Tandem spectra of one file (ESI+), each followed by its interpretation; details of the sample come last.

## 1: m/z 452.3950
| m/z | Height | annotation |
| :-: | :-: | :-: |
| 89.0597 | 999 |  |
| 133.0858 | 423 |  |
| 435.3672 | 287 | C24H51O6+ |
| 239.1491 | 180 | C10H23O6+ |
| 85.1012 | 161 | C6H13+ |
| 177.1122 | 88 |  |
| 97.1014 | 58 | C7H13+ |
| 125.1127 | 57 |  |
| 313.2089 | 48 |  |
| 245.1893 | 44 | C17H25O+ |
| 238.9218 | 41 |  |
Interpretation: Likely CCCCCCCCCCCCCCOCCOCCOCCOCCOCCO or a close isomer (C24H50O6, [M+NH4]+). Likely class: Organooxygen compounds. Estimated probability 0.72. Retention 438 s.
Ranked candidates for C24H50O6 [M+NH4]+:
CCCCCCCCCCCCCCOCCOCCOCCOCCOCCO: 0.72
other: 0.28

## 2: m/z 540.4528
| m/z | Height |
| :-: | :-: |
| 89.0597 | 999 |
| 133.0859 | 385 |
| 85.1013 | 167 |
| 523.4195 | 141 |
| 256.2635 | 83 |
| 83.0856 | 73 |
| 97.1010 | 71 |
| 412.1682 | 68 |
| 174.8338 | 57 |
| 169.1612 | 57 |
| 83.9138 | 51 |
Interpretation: Fragments with one fitting formula: 97.1010 C7H13+, 89.0597 C4H9O2+, 85.1013 C6H13+, 83.0856 C6H11+. No confident formula. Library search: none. Retention 435 s.

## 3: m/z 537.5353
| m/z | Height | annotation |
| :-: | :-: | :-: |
| 282.2790 | 999 | C18H36NO+ |
| 281.2949 | 242 | C18H37N2+ |
| 299.3064 | 151 | C18H39N2O+ |
| 537.5353 | 81 | precursor |
Interpretation: Likely N-[2-(hexadecanoylamino)ethyl]hexadecanamide, CCCCCCCCCCCCCCCC(=O)NCCNC(=O)CCCCCCCCCCCCCCC or a close isomer (C34H68N2O2, [M+H]+). Likely class: Fatty Acyls. Estimated probability 0.73. Retention 549 s.
Ranked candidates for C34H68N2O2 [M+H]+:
N-[2-(hexadecanoylamino)ethyl]hexadecanamide, CCCCCCCCCCCCCCCC(=O)NCCNC(=O)CCCCCCCCCCCCCCC: 0.73
2-hexyl-N-[2-(2-hexyldecanoylamino)ethyl]decanamide, CCCCCCCCC(CCCCCC)C(=O)NCCNC(=O)C(CCCCCC)CCCCCCCC: 0.04
other: 0.23

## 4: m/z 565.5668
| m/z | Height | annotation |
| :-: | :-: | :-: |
| 282.2792 | 999 | C18H36NO+ |
| 310.3103 | 970 | C20H40NO+ |
| 281.2949 | 294 | C18H37N2+ |
| 309.3263 | 259 | C20H41N2+ |
| 299.3059 | 180 | C18H39N2O+ |
| 565.5658 | 175 | precursor |
| 327.3370 | 162 | C20H43N2O+ |
| 310.3468 | 32 |  |
Interpretation: Likely N-[2-(hexadecanoylamino)ethyl]octadecanamide, CCCCCCCCCCCCCCCCCC(=O)NCCNC(=O)CCCCCCCCCCCCCCC or a close isomer (C36H72N2O2, [M+H]+). Estimated probability 0.73. Retention 522 s.
Ranked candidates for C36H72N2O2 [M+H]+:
N-[2-(hexadecanoylamino)ethyl]octadecanamide, CCCCCCCCCCCCCCCCCC(=O)NCCNC(=O)CCCCCCCCCCCCCCC: 0.73
other: 0.27

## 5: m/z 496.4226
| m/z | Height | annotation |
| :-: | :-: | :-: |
| 89.0597 | 999 |  |
| 133.0857 | 432 |  |
| 85.1012 | 209 | C6H13+ |
| 479.3964 | 125 |  |
| 283.1767 | 92 |  |
| 97.1012 | 77 | C7H13+ |
| 177.1112 | 61 |  |
| 438.3820 | 54 |  |
| 84.0792 | 53 |  |
Interpretation: Tentatively 3,6,9,12,15,18-Hexaoxadotriacontan-1-ol, CCCCCCCCCCCCCCOCCOCCOCCOCCOCCOCCO or a related isomer (C26H54O7, [M+NH4]+). Estimated probability 0.58. Retention 437 s.
Ranked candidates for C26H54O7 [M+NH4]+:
3,6,9,12,15,18-Hexaoxadotriacontan-1-ol, CCCCCCCCCCCCCCOCCOCCOCCOCCOCCOCCO: 0.58
other: 0.42

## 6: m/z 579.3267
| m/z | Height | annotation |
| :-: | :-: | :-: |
| 262.9950 | 999 | C8H8O8P+ |
| 180.9895 | 965 | C4H6O6P+ |
| 235.0002 | 793 | C7H8O7P+ |
| 244.9846 | 263 | C8H6O7P+ |
| 152.9946 | 260 | C3H6O5P+ |
| 162.9789 | 213 | C4H4O5P+ |
| 219.0052 | 198 | C7H8O6P+ |
| 319.0571 | 151 |  |
| 216.9897 | 148 | C7H6O6P+ |
| 237.0521 | 103 | C8H14O6P+ |
| 145.0049 | 103 | C5H6O3P+ |
| 191.0098 | 97 | C6H8O5P+ |
| 207.0052 | 96 | C6H8O6P+ |
| 449.1938 | 86 | C20H34O9P+ |
| 188.9945 | 69 | C6H6O5P+ |
| 375.1208 | 65 |  |
| 393.1309 | 49 | C16H26O9P+ |
| 134.9840 | 41 | C3H4O4P+ |
Interpretation: Best ion formula, uncertain: C28H52O10P+. Estimated probability 0.67. Retention 444 s.

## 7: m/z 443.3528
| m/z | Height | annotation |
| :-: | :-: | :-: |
| 443.3521 | 999 | precursor |
| 425.3395 | 146 |  |
| 81.0699 | 109 | C6H9+ |
| 95.0855 | 98 | C7H11+ |
| 407.3326 | 81 |  |
| 239.1800 | 70 | C18H23+ |
| 145.1009 | 69 | C11H13+ |
| 157.1014 | 60 | C12H13+ |
| 171.1170 | 59 | C13H15+ |
| 105.0700 | 55 | C8H9+ |
| 211.1480 | 54 | C16H19+ |
| 183.1181 | 52 |  |
| 121.1014 | 52 |  |
| 135.1171 | 51 | C10H15+ |
| 133.1010 | 50 |  |
| 285.1854 | 49 | C19H25O2+ |
| 107.0857 | 48 | C8H11+ |
| 159.1165 | 48 | C12H15+ |
Interpretation: Best ion formula, uncertain: C29H47O3+. Estimated probability 0.90. Retention 429 s.
Ranked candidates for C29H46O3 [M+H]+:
C=C1C(=CC=C2CCCC3(C)C2CCC3C(C)C=CCCCC(C)(C)O)CC(O)CC1O: 0.17
CC(CCCC(C)(C)O)C1CCC2C(=CC=C3CC(O)C4=CCCOC4C3)CCCC21C: 0.14
C=C1C(=CC=C2CCCC3(C)C2CCC3C(C)CCCC(C)(C)O)CC(O)C2(CC2)C1O: 0.13
C=C1C(=CC=C2CCCC3(C)C2CCC3C(C)C=CCC(O)(CC)CC)CC(O)CC1O: 0.07
other: 0.49

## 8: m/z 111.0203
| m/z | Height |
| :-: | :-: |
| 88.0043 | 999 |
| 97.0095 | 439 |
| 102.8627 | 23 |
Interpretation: Best ion formula, uncertain: C2H8O3P+. A better scan would help confirm this. Some main peaks are unassigned, so the spectrum may be mixed. Retention 530 s.

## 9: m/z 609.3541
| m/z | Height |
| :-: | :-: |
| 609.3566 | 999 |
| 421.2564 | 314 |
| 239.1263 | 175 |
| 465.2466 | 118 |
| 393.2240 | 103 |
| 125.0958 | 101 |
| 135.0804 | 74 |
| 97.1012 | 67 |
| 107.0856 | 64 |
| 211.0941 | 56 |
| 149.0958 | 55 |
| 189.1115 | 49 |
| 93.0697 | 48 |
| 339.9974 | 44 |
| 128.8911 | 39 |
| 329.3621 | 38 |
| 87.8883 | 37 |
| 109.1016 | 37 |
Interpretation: Fragments with one fitting formula: 149.0958 C10H13O+, 109.1016 C8H13+, 107.0856 C8H11+, 97.1012 C7H13+, 93.0697 C7H9+. No confident formula. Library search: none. Retention 431 s.

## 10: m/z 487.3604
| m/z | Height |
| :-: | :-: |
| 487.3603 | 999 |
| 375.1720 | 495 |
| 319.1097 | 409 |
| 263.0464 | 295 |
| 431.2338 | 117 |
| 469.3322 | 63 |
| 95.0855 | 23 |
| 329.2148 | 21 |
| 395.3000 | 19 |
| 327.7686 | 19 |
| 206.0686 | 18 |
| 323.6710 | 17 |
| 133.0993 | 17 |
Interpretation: The ion is C25H52NaO7+. Another ion of the same compound would help confirm this. Retention 417 s.

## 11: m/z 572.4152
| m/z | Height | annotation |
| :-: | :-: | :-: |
| 321.2426 | 999 | C20H33O3+ |
| 151.1118 | 570 | C10H15O+ |
| 275.2015 | 328 | C18H27O2+ |
| 293.2109 | 199 | C18H29O3+ |
| 125.0961 | 153 |  |
| 163.1119 | 121 | C11H15O+ |
| 159.1167 | 111 | C12H15+ |
| 81.0698 | 104 | C6H9+ |
| 109.1012 | 101 | C8H13+ |
| 97.1010 | 100 | C7H13+ |
| 107.0854 | 100 | C8H11+ |
| 177.1277 | 99 | C12H17O+ |
| 119.0857 | 98 | C9H11+ |
| 95.0855 | 86 | C7H11+ |
| 95.0490 | 83 | C6H7O+ |
| 257.1899 | 81 | C18H25O+ |
| 97.0646 | 79 | C6H9O+ |
| 111.0802 | 75 | C7H11O+ |
Interpretation: Ion C31H58NO8+, likely [M+NH4]+ of C31H54O8; structure open. Estimated probability 0.76. Retention 432 s.

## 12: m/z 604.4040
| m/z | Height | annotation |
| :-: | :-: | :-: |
| 125.0960 | 999 |  |
| 227.1275 | 650 | C12H19O4+ |
| 97.1011 | 579 | C7H13+ |
| 443.2634 | 436 | C23H39O8+ |
| 371.2423 | 431 | C20H35O6+ |
| 399.2740 | 431 | C22H39O6+ |
| 189.1120 | 430 | C9H17O4+ |
| 217.1434 | 297 | C11H21O4+ |
| 107.0855 | 293 | C8H11+ |
| 153.0911 | 216 | C9H13O2+ |
| 127.1118 | 214 | C8H15O+ |
| 569.3657 | 213 |  |
| 135.0802 | 189 |  |
| 109.1011 | 138 | C8H13+ |
| 83.0857 | 131 | C6H11+ |
| 171.1017 | 108 | C9H15O3+ |
| 397.2217 | 85 |  |
| 81.0701 | 85 | C6H9+ |
Interpretation: Ion C31H58NO10+, likely [M+NH4]+ of C31H54O10; structure open. Estimated probability 0.81. Retention 431 s.

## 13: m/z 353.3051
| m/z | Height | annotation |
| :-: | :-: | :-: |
| 95.0855 | 999 | C7H11+ |
| 307.2627 | 896 | C20H35O2+ |
| 81.0700 | 882 | C6H9+ |
| 109.1013 | 686 | C8H13+ |
| 121.1011 | 417 |  |
| 135.1169 | 373 | C10H15+ |
| 289.2518 | 346 | C20H33O+ |
| 93.0700 | 287 | C7H9+ |
| 123.1167 | 280 | C9H15+ |
| 107.0856 | 247 | C8H11+ |
| 149.1327 | 244 | C11H17+ |
| 83.0857 | 233 | C6H11+ |
| 307.1902 | 200 |  |
| 133.1014 | 177 |  |
| 97.1013 | 174 | C7H13+ |
| 353.3051 | 169 | precursor |
| 79.0544 | 164 | C6H7+ |
| 163.1477 | 131 | C12H19+ |
Interpretation: Tentatively the lipid FA 20:2;O ethyl ester (C22H40O3, [M+H]+). Estimated probability 0.75. Retention 419 s.

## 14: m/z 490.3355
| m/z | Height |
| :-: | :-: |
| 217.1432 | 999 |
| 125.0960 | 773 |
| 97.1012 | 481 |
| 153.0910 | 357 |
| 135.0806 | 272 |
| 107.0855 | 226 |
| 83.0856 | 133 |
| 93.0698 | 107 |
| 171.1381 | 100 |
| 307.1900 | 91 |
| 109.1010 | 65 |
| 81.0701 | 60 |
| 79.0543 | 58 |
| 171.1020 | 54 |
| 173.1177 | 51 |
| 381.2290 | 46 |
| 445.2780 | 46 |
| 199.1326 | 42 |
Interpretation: Fragments with one fitting formula: 173.1177 C9H17O3+, 171.1381 C10H19O2+, 171.1020 C9H15O3+, 109.1010 C8H13+, 107.0855 C8H11+, 97.1012 C7H13+, 93.0698 C7H9+, 83.0856 C6H11+, 81.0701 C6H9+, 79.0543 C6H7+. Formula candidates: C25H48NO8+ (91% of fragment height). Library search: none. Retention 428 s.

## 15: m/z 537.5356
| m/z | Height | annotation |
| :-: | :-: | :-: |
| 282.2792 | 999 | C18H36NO+ |
| 281.2952 | 252 | C18H37N2+ |
| 299.3054 | 133 | C18H39N2O+ |
| 537.5331 | 54 | precursor |
Interpretation: Likely N-[2-(hexadecanoylamino)ethyl]hexadecanamide, CCCCCCCCCCCCCCCC(=O)NCCNC(=O)CCCCCCCCCCCCCCC or a close isomer (C34H68N2O2, [M+H]+). Likely class: Fatty Acyls. Estimated probability 0.73. Retention 523 s.
Ranked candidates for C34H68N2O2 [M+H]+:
N-[2-(hexadecanoylamino)ethyl]hexadecanamide, CCCCCCCCCCCCCCCC(=O)NCCNC(=O)CCCCCCCCCCCCCCC: 0.73
2-hexyl-N-[2-(2-hexyldecanoylamino)ethyl]decanamide, CCCCCCCCC(CCCCCC)C(=O)NCCNC(=O)C(CCCCCC)CCCCCCCC: 0.04
other: 0.23

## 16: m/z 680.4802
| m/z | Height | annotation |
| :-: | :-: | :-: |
| 495.2658 | 999 | C30H40O4P+ |
| 439.2037 | 703 | C26H32O4P+ |
| 383.1406 | 443 | C22H24O4P+ |
| 607.3915 | 357 | C38H56O4P+ |
| 551.3289 | 344 | C34H48O4P+ |
| 663.4562 | 320 |  |
| 327.0790 | 185 | C18H16O4P+ |
| 301.2239 | 28 |  |
| 338.9877 | 28 |  |
| 307.1079 | 25 |  |
| 159.0224 | 24 |  |
| 98.9395 | 23 |  |
Interpretation: [M+NH4]+ of C42H63O4P, probably Tris(2,4-di-tert-butylphenyl)phosphate, CC(C)(C)c1ccc(OP(=O)(Oc2ccc(C(C)(C)C)cc2C(C)(C)C)Oc2ccc(C(C)(C)C)cc2C(C)(C)C)c(C(C)(C)C)c1. Estimated probability 0.84. Retention 518 s.
Ranked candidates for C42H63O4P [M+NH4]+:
Tris(2,4-di-tert-butylphenyl)phosphate, CC(C)(C)c1ccc(OP(=O)(Oc2ccc(C(C)(C)C)cc2C(C)(C)C)Oc2ccc(C(C)(C)C)cc2C(C)(C)C)c(C(C)(C)C)c1: 0.84
other: 0.16

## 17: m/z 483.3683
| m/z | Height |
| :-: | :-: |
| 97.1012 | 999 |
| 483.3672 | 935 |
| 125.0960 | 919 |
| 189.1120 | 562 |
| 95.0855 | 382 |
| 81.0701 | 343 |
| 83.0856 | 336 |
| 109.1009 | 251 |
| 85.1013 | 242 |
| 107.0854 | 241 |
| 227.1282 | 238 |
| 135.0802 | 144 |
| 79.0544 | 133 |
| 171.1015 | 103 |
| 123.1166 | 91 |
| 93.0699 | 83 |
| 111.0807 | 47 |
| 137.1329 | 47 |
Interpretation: Formula candidates: C28H51O6+ (96% of fragment height). If right, neutral C28H50O6, [M+H]+. If C28H51O6+: fragments: 227.1282 C12H19O4+, 189.1120 C9H17O4+, 171.1015 C9H15O3+, 137.1329 C10H17+, 123.1166 C9H15+, 111.0807 C7H11O+, 109.1009 C8H13+, 107.0854 C8H11+, 97.1012 C7H13+, 95.0855 C7H11+, 93.0699 C7H9+, 85.1013 C6H13+, 83.0856 C6H11+, 81.0701 C6H9+, 79.0544 C6H7+. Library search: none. Retention 463 s.

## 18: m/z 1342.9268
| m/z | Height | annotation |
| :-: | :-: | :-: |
| 495.2657 | 999 | C30H40O4P+ |
| 439.2029 | 598 | C26H32O4P+ |
| 551.3286 | 342 |  |
| 663.4538 | 315 |  |
| 607.3894 | 229 |  |
| 383.1398 | 170 | C22H24O4P+ |
| 327.0783 | 59 | C18H16O4P+ |
| 1167.4913 | 25 |  |
| 266.8539 | 21 |  |
| 509.9165 | 21 |  |
| 293.8473 | 20 |  |
| 119.0658 | 20 |  |
Interpretation: Tentatively Tris(2,4-di-tert-butylphenyl)phosphate, CC(C)(C)c1ccc(OP(=O)(Oc2ccc(C(C)(C)C)cc2C(C)(C)C)Oc2ccc(C(C)(C)C)cc2C(C)(C)C)c(C(C)(C)C)c1 (C42H63O4P, [2M+NH4]+). Another ion of the same compound would help confirm this. Estimated probability 0.63. Retention 516 s.

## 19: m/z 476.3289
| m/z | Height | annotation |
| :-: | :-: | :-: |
| 347.1775 | 999 | C20H28O3P+ |
| 291.1147 | 519 | C16H20O3P+ |
| 403.2389 | 340 | C24H36O3P+ |
| 235.0519 | 223 | C12H12O3P+ |
| 459.3004 | 130 | C28H44O3P+ |
| 303.2446 | 62 |  |
| 395.2466 | 57 |  |
| 407.3795 | 56 |  |
Interpretation: Tentatively bis(2,4-ditert-butylphenyl) hydrogen phosphite, CC(C)(C)c1ccc(OP(O)Oc2ccc(C(C)(C)C)cc2C(C)(C)C)c(C(C)(C)C)c1 (C28H43O3P, [M+NH4]+). Estimated probability 0.56. Retention 500 s.
Ranked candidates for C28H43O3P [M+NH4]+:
bis(2,4-ditert-butylphenyl) hydrogen phosphite, CC(C)(C)c1ccc(OP(O)Oc2ccc(C(C)(C)C)cc2C(C)(C)C)c(C(C)(C)C)c1: 0.56
other: 0.44

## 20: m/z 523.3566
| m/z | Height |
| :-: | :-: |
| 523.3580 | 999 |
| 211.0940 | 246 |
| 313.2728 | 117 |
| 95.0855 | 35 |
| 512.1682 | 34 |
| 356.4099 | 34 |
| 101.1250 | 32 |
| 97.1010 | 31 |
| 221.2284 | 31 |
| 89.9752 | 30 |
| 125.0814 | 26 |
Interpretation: Fragments with one fitting formula: 97.1010 C7H13+, 95.0855 C7H11+. No confident formula. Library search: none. Retention 460 s.

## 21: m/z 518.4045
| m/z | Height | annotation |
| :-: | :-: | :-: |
| 313.2738 | 999 | C19H37O3+ |
| 227.1274 | 651 | C12H19O4+ |
| 483.3666 | 560 | C28H51O6+ |
| 125.0959 | 550 |  |
| 245.1387 | 483 | C12H21O5+ |
| 189.1121 | 418 | C9H17O4+ |
| 97.1011 | 363 | C7H13+ |
| 83.0856 | 213 | C6H11+ |
| 95.0854 | 190 | C7H11+ |
| 171.1018 | 172 | C9H15O3+ |
| 81.0699 | 117 | C6H9+ |
| 109.1012 | 113 | C8H13+ |
| 107.0855 | 100 | C8H11+ |
| 85.1012 | 97 | C6H13+ |
| 321.9307 | 55 |  |
| 135.0809 | 54 |  |
| 223.8291 | 53 |  |
| 452.2866 | 48 |  |
Interpretation: Best ion formula, uncertain: C28H56NO7+. Retention 460 s.

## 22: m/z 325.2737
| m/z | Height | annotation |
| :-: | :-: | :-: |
| 153.1272 | 999 | C10H17O+ |
| 279.2317 | 989 | C18H31O2+ |
| 81.0700 | 814 | C6H9+ |
| 95.0855 | 756 | C7H11+ |
| 121.1011 | 615 |  |
| 135.1167 | 599 | C10H15+ |
| 93.0698 | 531 | C7H9+ |
| 109.1011 | 525 | C8H13+ |
| 107.0855 | 519 | C8H11+ |
| 83.0856 | 438 | C6H11+ |
| 183.1379 | 415 | C11H19O2+ |
| 261.2212 | 341 | C18H29O+ |
| 141.1272 | 295 | C9H17O+ |
| 79.0544 | 261 | C6H7+ |
| 123.1167 | 260 | C9H15+ |
| 233.2262 | 249 | C17H29+ |
| 243.2107 | 215 | C18H27+ |
| 97.1011 | 210 | C7H13+ |
Interpretation: Ion C20H37O3+, likely [M+H]+ of C20H36O3; structure open. Estimated probability 0.99. Retention 451 s.

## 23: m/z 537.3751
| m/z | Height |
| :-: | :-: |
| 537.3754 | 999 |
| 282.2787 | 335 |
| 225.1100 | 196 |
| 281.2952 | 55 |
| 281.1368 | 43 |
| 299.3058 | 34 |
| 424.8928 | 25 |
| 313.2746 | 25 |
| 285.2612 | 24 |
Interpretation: Best ion formula, uncertain: C29H54NaO7+. Retention 500 s.

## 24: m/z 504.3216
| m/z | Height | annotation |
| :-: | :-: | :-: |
| 375.1718 | 999 | C21H28O4P+ |
| 319.1091 | 515 | C17H20O4P+ |
| 263.0466 | 277 | C13H12O4P+ |
| 431.2338 | 266 | C25H36O4P+ |
| 487.2961 | 149 | C29H44O4P+ |
| 125.0962 | 20 |  |
Interpretation: Tentatively CC(C)(C)c1cc2c(c(C(C)(C)C)c1)OP(=O)(O)Oc1c(cc(C(C)(C)C)cc1C(C)(C)C)C2 (C29H43O4P, [M+NH4]+). Estimated probability 0.63. Retention 413 s.
Ranked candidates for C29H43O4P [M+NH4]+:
CC(C)(C)c1cc2c(c(C(C)(C)C)c1)OP(=O)(O)Oc1c(cc(C(C)(C)C)cc1C(C)(C)C)C2: 0.63
other: 0.37

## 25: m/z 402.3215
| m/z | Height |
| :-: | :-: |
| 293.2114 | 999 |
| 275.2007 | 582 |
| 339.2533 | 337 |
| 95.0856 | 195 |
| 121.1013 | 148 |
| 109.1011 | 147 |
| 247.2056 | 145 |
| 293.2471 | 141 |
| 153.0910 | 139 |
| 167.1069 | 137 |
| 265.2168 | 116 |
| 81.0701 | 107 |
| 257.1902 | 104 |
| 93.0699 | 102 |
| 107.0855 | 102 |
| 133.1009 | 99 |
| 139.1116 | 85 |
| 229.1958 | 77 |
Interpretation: Ion C22H44NO5+, likely [M+NH4]+ of C22H40O5; structure open. Some main peaks are unassigned, so the spectrum may be mixed. Retention 420 s.

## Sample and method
Organism listed for the study: Homo sapiens
Mass spectrometer: Q Exactive
Setting: house
Material: surface swab
Extract: ethanol
Project: Homechem LCMS data
